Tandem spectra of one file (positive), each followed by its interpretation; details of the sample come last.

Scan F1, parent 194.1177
[91.0544 0.9% = C7H7+, 121.0887 1.2% = C8H11N+•, 134.0601 0.7% = C8H8NO+ (C3H8O lost), 134.0964 0.9% = C9H12N+ (C2H4O2 lost), 145.0497 0.9%, 148.0759 1.2% = C9H10NO+ (C2H6O lost), 148.1123 1.3% = C10H14N+ (CH2O2 lost), 152.0708 0.6% = C8H10NO2+ (C3H6 lost), 162.0552 1.1%, 162.0916 4.0% = C10H12NO+ (CH4O lost), 166.0865 2.8% = C9H12NO2+ (C2H4 lost), 170.9732 0.8%, 176.0345 0.6%, 176.0709 3.2%, 176.1073 4.1% = C11H14NO+ (H2O lost), 176.1435 0.7%, 180.0658 0.8%, 194.1179 100.0% = C11H16NO2+ (precursor)]
Identity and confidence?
Likely formula C11H15NO2 ([M+H]+, ion C11H16NO2+). Confidence 0.74. Retention time: 7.1 min.

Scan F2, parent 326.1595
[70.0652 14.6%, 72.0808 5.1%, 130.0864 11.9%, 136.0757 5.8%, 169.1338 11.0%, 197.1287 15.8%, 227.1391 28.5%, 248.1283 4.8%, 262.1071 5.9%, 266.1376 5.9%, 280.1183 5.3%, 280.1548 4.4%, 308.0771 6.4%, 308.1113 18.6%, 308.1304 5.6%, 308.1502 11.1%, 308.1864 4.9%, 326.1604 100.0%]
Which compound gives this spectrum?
Ion formula C16H24NO6+; adduct and structure open. This scan alone may not settle the call. Retention time: 7.5 min.

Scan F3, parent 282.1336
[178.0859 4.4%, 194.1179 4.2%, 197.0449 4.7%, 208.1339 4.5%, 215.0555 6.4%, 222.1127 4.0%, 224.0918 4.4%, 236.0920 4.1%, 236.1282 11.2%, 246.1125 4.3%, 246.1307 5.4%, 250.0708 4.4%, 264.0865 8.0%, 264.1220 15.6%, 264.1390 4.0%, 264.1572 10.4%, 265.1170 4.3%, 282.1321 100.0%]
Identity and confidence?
Likely formula C14H19NO5 ([M+H]+, ion C14H20NO5+). Retention time: 7.2 min.

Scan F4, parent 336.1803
[70.0653 2.6% = C4H8N+, 101.0598 1.7% = C5H9O2+, 102.0550 1.5% = C4H8NO2+, 126.0553 1.5% = C6H8NO2+, 127.0504 1.5%, 144.0658 1.7% = C6H10NO3+, 162.1126 1.4% = C7H16NO3+, 166.1231 1.3% = C10H16NO+, 176.0919 2.4% = C7H14NO4+, 274.1426 1.4%, 291.1344 1.8%, 318.0981 2.9%, 318.1130 2.1%, 318.1339 2.6%, 318.1488 3.2%, 318.1713 3.0%, 319.1283 3.8%, 336.1792 100.0% = C18H26NO5+ (precursor)]
Identity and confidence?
Tentative composition C18H26NO5+. This scan alone may not settle the call. Confidence 0.79. Retention time: 7.2 min.

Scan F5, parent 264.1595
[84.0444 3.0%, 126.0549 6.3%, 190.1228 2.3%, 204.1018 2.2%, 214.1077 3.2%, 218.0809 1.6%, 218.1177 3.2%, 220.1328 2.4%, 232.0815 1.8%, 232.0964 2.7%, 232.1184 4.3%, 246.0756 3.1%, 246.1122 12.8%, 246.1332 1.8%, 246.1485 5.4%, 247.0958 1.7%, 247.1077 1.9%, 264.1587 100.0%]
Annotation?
Tentative composition C15H22NO3+. Retention time: 7.2 min.

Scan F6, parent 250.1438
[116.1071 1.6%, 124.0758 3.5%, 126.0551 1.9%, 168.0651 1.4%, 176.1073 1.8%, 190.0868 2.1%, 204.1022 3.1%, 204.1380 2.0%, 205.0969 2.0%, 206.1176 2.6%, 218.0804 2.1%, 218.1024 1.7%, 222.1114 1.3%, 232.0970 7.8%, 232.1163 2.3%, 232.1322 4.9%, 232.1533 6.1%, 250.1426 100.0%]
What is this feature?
Tentative composition C14H20NO3+. Retention time: 7.2 min.

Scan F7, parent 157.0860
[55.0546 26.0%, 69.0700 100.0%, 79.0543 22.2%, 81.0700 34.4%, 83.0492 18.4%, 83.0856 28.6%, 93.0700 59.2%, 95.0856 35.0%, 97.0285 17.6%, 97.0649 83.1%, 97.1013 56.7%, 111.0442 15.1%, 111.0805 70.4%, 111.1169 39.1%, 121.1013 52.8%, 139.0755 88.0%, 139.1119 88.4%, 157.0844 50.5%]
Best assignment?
Neutral losses: H2O to 139.0755, CH2O2 to 111.0805, C2H4O2 to 97.0649, CH2O2 + H2O to 93.0700. Small ions: 139.0755 C8H11O2+, 111.0805 C7H11O+, 111.0442 C6H7O2+, 97.1013 C7H13+, 97.0649 C6H9O+, 97.0285 C5H5O2+, 95.0856 C7H11+, 93.0700 C7H9+, 83.0856 C6H11+, 83.0492 C5H7O+, 81.0700 C6H9+, 79.0543 C6H7+, 69.0700 C5H9+, 55.0546 C4H7+. Retention time: 7.2 min.

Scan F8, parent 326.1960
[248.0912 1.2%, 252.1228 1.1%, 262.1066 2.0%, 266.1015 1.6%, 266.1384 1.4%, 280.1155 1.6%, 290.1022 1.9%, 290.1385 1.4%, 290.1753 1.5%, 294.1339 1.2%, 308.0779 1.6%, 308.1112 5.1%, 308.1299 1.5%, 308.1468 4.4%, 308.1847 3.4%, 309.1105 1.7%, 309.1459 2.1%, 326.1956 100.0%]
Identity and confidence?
Neutral losses: H2O to 308.1847, 2 H2O to 290.1753. Retention time: 7.3 min.

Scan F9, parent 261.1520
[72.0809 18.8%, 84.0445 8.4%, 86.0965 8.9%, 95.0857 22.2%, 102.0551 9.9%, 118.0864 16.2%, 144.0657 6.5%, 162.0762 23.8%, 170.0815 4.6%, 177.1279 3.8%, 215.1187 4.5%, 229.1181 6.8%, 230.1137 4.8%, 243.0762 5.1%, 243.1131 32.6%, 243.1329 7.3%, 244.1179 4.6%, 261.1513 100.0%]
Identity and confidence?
Small ions: 118.0864 C5H12NO2+, 95.0857 C7H11+, 72.0809 C4H10N+. Retention time: 7.1 min.

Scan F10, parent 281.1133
[86.0965 5.3% = C5H12N+, 162.0552 9.3% = C9H8NO2+, 173.1284 5.8%, 193.1338 13.9% = C11H17N2O+ (C2O4 lost), 207.1128 9.4% = C11H15N2O2+ (C2H2O3 lost), 219.1125 5.5% = C12H15N2O2+ (CH2O3 lost), 219.1493 10.3%, 221.0920 6.3% = C11H13N2O3+ (C2H4O2 lost), 235.1078 6.7% = C12H15N2O3+ (CH2O2 lost), 235.1440 6.8%, 237.1238 17.2% = C12H17N2O3+ (CO2 lost), 245.0920 5.1% = C13H13N2O3+ (2 H2O lost), 245.1289 20.3%, 249.0871 9.6% = C12H13N2O4+ (CH4O lost), 263.1025 24.9% = C13H15N2O4+ (H2O lost), 263.1387 44.2%, 264.1230 12.3%, 281.1129 100.0% = C13H17N2O5+ (precursor)]
Identity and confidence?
Tentative composition C13H17N2O5+. Confidence 0.67. Retention time: 7.1 min.

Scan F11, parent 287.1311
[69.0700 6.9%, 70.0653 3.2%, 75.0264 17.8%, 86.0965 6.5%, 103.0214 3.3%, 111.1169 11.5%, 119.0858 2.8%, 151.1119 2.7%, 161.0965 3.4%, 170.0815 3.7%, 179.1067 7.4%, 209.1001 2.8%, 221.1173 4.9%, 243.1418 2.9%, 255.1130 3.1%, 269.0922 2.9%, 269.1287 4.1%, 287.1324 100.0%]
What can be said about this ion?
Neutral losses: CO2 to 243.1418. Small ions: 151.1119 C10H15O+, 119.0858 C9H11+, 111.1169 C8H15+, 86.0965 C5H12N+, 70.0653 C4H8N+, 69.0700 C5H9+. Commonly read as 86.0965 (leucine or isoleucine immonium), 70.0653 (proline immonium), though other structures fit. Retention time: 7.4 min.

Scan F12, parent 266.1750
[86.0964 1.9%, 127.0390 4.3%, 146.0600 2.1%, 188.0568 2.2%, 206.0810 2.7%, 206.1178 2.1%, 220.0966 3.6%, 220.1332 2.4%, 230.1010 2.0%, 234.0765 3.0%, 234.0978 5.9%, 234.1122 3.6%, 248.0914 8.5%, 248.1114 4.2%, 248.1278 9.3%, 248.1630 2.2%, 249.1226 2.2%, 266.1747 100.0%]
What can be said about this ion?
Tentative composition C15H24NO3+. Retention time: 7.4 min.

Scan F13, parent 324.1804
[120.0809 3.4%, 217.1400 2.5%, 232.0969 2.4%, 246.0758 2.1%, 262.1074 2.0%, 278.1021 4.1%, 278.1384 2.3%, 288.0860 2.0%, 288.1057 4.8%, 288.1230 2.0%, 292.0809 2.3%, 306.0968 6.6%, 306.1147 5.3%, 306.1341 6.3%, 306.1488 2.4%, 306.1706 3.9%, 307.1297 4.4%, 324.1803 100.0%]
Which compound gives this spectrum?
Neutral losses: H2O to 306.1706, C2H6O to 278.1384. Small ions: 120.0809 C8H10N+. Commonly read as 120.0809 (phenylalanine immonium), though other structures fit. Retention time: 7.4 min.

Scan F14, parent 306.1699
[95.0492 1.3% = C6H7O+, 99.0441 1.6% = C5H7O2+, 126.0551 1.4% = C6H8NO2+, 136.0758 1.7% = C8H10NO+, 196.0969 1.6% = C10H14NO3+, 202.0863 1.2% = C12H12NO2+, 214.1076 1.3% = C10H16NO4+ (C7H8 lost), 246.1125 1.5% = C14H16NO3+ (C3H8O lost), 256.1183 1.4%, 260.0921 1.5%, 261.1234 1.6%, 274.1310 3.5%, 288.0868 1.3%, 288.1231 2.9%, 288.1399 2.1%, 288.1584 3.2%, 289.1185 2.4%, 306.1693 100.0% = C17H24NO4+ (precursor)]
Which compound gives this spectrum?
Tentative composition C17H24NO4+. Confidence 0.54. Retention time: 7.4 min.

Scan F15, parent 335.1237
[84.0446 3.5% = C4H6NO+, 98.0603 3.2% = C5H8NO+, 120.0810 2.7% = C8H10N+, 144.0658 5.3% = C6H10NO3+, 229.0977 2.9% = C13H13N2O2+, 245.1291 2.5% = C14H17N2O2+ (C2H2O4 lost), 257.0926 3.4% = C14H13N2O3+ (C2H6O3 lost), 273.1228 4.8% = C15H17N2O3+ (CH2O3 lost), 289.1187 10.7% = C15H17N2O4+ (CH2O2 lost), 291.1337 6.6% = C15H19N2O4+ (CO2 lost), 291.1705 2.6%, 303.0983 3.4% = C15H15N2O5+ (CH4O lost), 303.1347 2.5%, 303.1552 2.5%, 307.1290 2.5% = C15H19N2O5+ (CO lost), 317.1136 29.6% = C16H17N2O5+ (H2O lost), 317.1503 13.1%, 335.1246 100.0% = C16H19N2O6+ (precursor)]
Which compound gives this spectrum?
Likely formula C16H18N2O6 ([M+H]+, ion C16H19N2O6+). Confidence 0.83. Retention time: 7.1 min.
Candidates for C16H18N2O6 [M+H]+, with the chance of each: O=C1C=C(N2CCCC2C(=O)O)C(=O)C=C1N1CCCC1C(=O)O, p=0.16; O=C(O)CCCC(NC(=O)Cc1c[nH]c2ccc(O)cc12)C(=O)O (in silico), p=0.12; O=C(O)CCC(NC(Cc1c[nH]c2ccccc12)C(=O)O)C(=O)O, p=0.09; none of these, p=0.63

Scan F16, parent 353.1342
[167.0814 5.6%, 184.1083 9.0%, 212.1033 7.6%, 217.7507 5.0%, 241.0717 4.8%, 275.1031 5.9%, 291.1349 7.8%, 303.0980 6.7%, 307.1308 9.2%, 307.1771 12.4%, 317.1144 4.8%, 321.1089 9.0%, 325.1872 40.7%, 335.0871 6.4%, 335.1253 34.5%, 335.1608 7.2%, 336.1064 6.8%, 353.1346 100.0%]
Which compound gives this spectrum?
Tentative composition C16H21N2O7+. This scan alone may not settle the call. Retention time: 7.3 min.

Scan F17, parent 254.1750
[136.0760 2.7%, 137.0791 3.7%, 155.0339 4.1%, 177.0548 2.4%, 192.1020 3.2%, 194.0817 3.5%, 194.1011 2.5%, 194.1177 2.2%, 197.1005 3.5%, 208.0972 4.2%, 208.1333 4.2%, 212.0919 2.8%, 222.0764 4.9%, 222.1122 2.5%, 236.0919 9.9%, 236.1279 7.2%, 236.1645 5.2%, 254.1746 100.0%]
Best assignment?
Tentative composition C14H24NO3+. The call may need more than this one scan. Retention time: 7.3 min.

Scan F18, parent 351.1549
[244.0969 1.8% = C14H14NO3+, 259.1080 2.1% = C14H15N2O3+ (C3H8O3 lost), 277.1184 3.5% = C14H17N2O4+ (C3H6O2 lost), 289.1184 2.2% = C15H17N2O4+ (C2H6O2 lost), 289.1548 5.5% = C16H21N2O3+ (CH2O3 lost), 291.0978 2.0% = C14H15N2O5+ (C3H8O lost), 291.1344 1.9% = C15H19N2O4+ (C2H4O2 lost), 301.1193 3.9% = C16H17N2O4+ (CH6O2 lost), 305.1154 3.5%, 305.1495 2.3% = C16H21N2O4+ (CH2O2 lost), 307.1288 1.9% = C15H19N2O5+ (C2H4O lost), 315.1348 4.6% = C17H19N2O4+ (2 H2O lost), 319.0936 2.1%, 319.1277 6.5%, 333.1107 8.8%, 333.1449 21.9% = C17H21N2O5+ (H2O lost), 333.1799 5.1%, 351.1557 100.0% = C17H23N2O6+ (precursor)]
What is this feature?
Likely formula C17H22N2O6 ([M+H]+, ion C17H23N2O6+). Confidence 0.76. Retention time: 7.2 min.

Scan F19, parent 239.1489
[89.0597 100.0% = C4H9O2+ from *CCOCCO, 107.0703 4.0% = C4H11O3+ from *OCCOCCO, 133.0860 58.0% = C6H13O3+ from *CCOCCOCCO, 151.0966 5.2% = C6H15O4+ from *OCCOCCOCCO, 177.1121 9.2% = C8H17O4+ from *CCOCCOCCOCCO, 195.1227 4.4% = C8H19O5+ (C2H4O lost), 239.1494 20.5% = C10H23O6+ (precursor)]
What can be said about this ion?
[M+H]+ of C10H22O6, probably pentaethylene glycol, OCCOCCOCCOCCOCCO. Likely class: Organooxygen compounds. Confidence 0.84. Retention time: 7.4 min.
Candidates for C10H22O6 [M+H]+, with the chance of each: pentaethylene glycol, OCCOCCOCCOCCOCCO, p=0.84; none of these, p=0.16

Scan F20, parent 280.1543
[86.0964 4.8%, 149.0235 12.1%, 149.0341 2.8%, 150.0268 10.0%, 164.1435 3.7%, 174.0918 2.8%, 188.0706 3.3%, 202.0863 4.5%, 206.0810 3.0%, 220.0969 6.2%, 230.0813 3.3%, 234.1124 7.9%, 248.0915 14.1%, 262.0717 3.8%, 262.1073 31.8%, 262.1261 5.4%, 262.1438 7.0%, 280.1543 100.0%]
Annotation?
Tentative composition C15H22NO4+. Retention time: 7.3 min.

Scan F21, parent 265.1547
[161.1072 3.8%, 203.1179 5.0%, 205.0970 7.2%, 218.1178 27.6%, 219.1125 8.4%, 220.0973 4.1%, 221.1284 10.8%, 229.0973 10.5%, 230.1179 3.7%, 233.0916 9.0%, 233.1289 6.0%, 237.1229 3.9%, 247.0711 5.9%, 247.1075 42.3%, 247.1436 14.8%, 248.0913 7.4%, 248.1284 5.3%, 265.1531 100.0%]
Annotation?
Neutral losses: NH3 to 248.1284, H2O to 247.1436, CH4O to 233.1289, C2H6O to 219.1125. Small ions: 161.1072 C10H13N2+. Retention time: 7.3 min.

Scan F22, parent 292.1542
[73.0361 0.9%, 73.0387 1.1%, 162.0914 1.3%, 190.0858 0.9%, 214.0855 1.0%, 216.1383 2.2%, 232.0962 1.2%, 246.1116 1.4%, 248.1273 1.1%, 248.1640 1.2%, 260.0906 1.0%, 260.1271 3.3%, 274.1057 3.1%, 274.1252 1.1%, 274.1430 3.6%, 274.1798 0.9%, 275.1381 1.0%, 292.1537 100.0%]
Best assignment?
Ion formula C16H22NO4+; adduct and structure open. Retention time: 7.4 min.

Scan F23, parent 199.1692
[55.0546 12.7% = C4H7+, 69.0700 84.3% = C5H9+, 83.0856 22.3% = C6H11+, 93.0699 11.8% = C7H9+, 95.0492 25.3% = C6H7O+, 97.1013 13.7% = C7H13+, 107.0855 12.5% = C8H11+ (C4H12O2 lost), 111.0441 14.3%, 111.1169 100.0% = C8H15+ (C4H8O2 lost), 135.0805 16.0%, 139.0391 98.8%, 139.0755 15.5%, 153.0913 14.8%, 163.0754 13.1%, 163.1483 16.1% = C12H19+ (2 H2O lost), 167.0341 36.2%, 181.0861 23.2%, 199.1693 13.1% = C12H23O2+ (precursor)]
Identity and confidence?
Likely formula C12H22O2 ([M+H]+, ion C12H23O2+). Confidence 0.76. Retention time: 7.3 min.

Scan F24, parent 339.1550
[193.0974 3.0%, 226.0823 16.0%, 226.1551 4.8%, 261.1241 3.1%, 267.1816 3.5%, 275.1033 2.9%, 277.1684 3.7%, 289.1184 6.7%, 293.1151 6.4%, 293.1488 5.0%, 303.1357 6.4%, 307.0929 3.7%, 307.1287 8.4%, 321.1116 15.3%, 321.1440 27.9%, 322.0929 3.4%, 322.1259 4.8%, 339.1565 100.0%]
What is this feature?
Tentative composition C16H23N2O6+. Retention time: 7.4 min.

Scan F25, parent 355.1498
[91.0574 19.3%, 136.0760 5.5% = C8H10NO+, 217.0343 5.3% = C8H9O7+, 245.0808 7.0% = C14H13O4+, 273.0760 5.8% = C15H13O5+ (CH10N2O2 lost), 273.1120 5.7%, 277.1188 5.9% = C14H17N2O4+ (C2H6O3 lost), 285.0097 19.0%, 291.0866 6.0% = C15H15O6+ (CH8N2O lost), 305.1135 8.5% = C15H17N2O5+ (CH6O2 lost), 319.1294 7.3% = C16H19N2O5+ (2 H2O lost), 320.1134 5.3% = C16H18NO6+ (H2O + NH3 lost), 323.1227 10.9%, 337.1030 12.9%, 337.1407 32.9% = C16H21N2O6+ (H2O lost), 337.1766 5.9%, 338.1205 9.0%, 355.1507 100.0% = C16H23N2O7+ (precursor)]
Annotation?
Tentative composition C16H23N2O7+. Confidence 0.56. Retention time: 7.4 min.

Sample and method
Listed for the study as a whole: Synechococcus, environmental samples
Acquired on: Q Exactive HF
Preparation in this study: Extracts analysed by reversed-phase LC-MS/MS on a Q Exactive HF in positive mode; triplicate injections.
This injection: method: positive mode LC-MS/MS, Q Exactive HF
Title: DOM Interlab-LCMS 2021 - Lab24
